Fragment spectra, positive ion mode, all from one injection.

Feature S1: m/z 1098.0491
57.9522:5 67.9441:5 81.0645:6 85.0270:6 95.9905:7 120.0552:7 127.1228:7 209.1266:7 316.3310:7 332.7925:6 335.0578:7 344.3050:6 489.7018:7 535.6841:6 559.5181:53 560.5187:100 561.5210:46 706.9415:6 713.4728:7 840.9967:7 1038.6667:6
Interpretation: By mass alone: 127.1228 C7H15N2+, 120.0552 C6H6N3+. Elutes at 790 s.

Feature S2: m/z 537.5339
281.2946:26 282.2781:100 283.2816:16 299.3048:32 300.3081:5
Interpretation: [M+H]+ of C34H68N2O2; a weak lead is N-[2-(hexadecanoylamino)ethyl]hexadecanamide, CCCCCCCCCCCCCCCC(=O)NCCNC(=O)CCCCCCCCCCCCCCC or something close to it. Likely class: Fatty Acyls. Elutes at 794 s.
Ranked candidates for C34H68N2O2 [M+H]+: 68% N-[2-(hexadecanoylamino)ethyl]hexadecanamide, CCCCCCCCCCCCCCCC(=O)NCCNC(=O)CCCCCCCCCCCCCCC | 32% not listed
Fragment ions: 281.2946 C18H37N2+ | 282.2781 C18H36NO+ | 299.3048 C18H39N2O+

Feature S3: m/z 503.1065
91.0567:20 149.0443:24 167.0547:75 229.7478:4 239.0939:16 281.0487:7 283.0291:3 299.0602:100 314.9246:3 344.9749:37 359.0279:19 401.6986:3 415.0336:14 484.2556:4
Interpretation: Reads as siloxane background ion. Elutes at 798 s.

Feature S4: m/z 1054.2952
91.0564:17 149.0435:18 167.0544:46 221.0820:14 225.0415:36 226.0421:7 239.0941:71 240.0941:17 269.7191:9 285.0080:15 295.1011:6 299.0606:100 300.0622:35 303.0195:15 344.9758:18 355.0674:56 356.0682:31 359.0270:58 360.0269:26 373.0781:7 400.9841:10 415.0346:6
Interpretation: Reads as siloxane background ion. Elutes at 811 s.

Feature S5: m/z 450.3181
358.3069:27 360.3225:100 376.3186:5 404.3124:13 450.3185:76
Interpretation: Precursor loses CH2O2 to 404.3124. Candidate ion formulas, none certain: C24H45NNaO5+, score 0.15. Elutes at 820 s.

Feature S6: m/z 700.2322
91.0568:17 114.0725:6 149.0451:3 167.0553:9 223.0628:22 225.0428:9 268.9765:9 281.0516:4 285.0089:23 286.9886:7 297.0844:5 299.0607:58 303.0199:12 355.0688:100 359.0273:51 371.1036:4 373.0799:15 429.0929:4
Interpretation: Reads as siloxane background ion. Elutes at 830 s.

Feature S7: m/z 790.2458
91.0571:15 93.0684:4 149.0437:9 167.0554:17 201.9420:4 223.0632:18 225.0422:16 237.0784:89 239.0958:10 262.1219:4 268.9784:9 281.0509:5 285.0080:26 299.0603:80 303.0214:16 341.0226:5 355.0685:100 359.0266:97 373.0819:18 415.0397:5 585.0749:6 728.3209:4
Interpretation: Reads as siloxane background ion. Elutes at 832 s.

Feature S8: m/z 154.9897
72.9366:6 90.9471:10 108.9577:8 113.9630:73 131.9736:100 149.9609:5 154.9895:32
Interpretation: Reads as inorganic or metal-containing ion. Elutes at 839 s.

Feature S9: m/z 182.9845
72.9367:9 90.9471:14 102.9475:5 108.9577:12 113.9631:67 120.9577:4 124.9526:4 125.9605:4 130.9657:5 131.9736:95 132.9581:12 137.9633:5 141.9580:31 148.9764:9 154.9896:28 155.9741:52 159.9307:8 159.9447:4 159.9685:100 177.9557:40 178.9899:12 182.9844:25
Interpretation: Reads as inorganic or metal-containing ion. Elutes at 840 s.

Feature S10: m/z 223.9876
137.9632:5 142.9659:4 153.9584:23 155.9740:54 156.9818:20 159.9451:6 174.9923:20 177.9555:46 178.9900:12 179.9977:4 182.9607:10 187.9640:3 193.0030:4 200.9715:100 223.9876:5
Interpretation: Reads as inorganic or metal-containing ion. Elutes at 840 s.

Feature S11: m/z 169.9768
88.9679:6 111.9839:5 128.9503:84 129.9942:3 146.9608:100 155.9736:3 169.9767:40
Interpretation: Reads as inorganic or metal-containing ion. Elutes at 841 s.

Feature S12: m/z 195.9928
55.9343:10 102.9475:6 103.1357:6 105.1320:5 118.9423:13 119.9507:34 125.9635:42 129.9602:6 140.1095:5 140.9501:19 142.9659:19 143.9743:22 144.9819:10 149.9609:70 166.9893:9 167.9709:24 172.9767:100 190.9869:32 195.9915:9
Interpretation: Reads as inorganic or metal-containing ion. Elutes at 842 s.

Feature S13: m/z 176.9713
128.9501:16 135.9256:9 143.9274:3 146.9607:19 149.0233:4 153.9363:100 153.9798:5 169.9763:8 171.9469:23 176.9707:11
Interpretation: Reads as inorganic or metal-containing ion. Elutes at 843 s.

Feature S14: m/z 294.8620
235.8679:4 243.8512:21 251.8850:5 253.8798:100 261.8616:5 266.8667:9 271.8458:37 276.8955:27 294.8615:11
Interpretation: Reads as inorganic or metal-containing ion. Elutes at 844 s.

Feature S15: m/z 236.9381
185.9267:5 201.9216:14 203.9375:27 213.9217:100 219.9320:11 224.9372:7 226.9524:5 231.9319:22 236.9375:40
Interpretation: Reads as inorganic or metal-containing ion. Elutes at 846 s.

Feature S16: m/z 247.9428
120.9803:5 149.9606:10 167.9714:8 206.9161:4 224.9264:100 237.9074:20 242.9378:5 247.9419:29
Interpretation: Reads as inorganic or metal-containing ion. Elutes at 848 s.

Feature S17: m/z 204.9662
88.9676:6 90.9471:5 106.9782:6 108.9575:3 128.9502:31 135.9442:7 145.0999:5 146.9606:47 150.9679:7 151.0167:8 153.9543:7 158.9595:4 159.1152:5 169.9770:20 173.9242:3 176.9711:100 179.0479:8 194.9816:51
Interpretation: Reads as inorganic or metal-containing ion. Elutes at 848 s.

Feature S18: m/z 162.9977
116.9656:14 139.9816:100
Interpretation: Reads as inorganic or metal-containing ion. Elutes at 849 s.

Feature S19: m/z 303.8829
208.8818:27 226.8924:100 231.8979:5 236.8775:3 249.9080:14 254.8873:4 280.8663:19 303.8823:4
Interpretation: Reads as inorganic or metal-containing ion. Elutes at 851 s.

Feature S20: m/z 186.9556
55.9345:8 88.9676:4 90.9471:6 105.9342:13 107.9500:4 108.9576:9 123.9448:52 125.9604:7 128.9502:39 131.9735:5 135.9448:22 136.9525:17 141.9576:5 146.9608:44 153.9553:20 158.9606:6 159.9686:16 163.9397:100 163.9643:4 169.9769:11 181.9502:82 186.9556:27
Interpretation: Reads as inorganic or metal-containing ion. Elutes at 853 s.

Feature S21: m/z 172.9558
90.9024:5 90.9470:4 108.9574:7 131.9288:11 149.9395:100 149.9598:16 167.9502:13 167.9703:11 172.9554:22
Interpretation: Reads as inorganic or metal-containing ion. Elutes at 854 s.

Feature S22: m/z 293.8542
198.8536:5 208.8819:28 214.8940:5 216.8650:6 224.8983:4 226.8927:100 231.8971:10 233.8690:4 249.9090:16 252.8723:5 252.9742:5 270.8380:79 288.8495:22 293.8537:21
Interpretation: Reads as inorganic or metal-containing ion. Elutes at 857 s.

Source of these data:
MS platform: Q Exactive
This injection: run type: blank
Data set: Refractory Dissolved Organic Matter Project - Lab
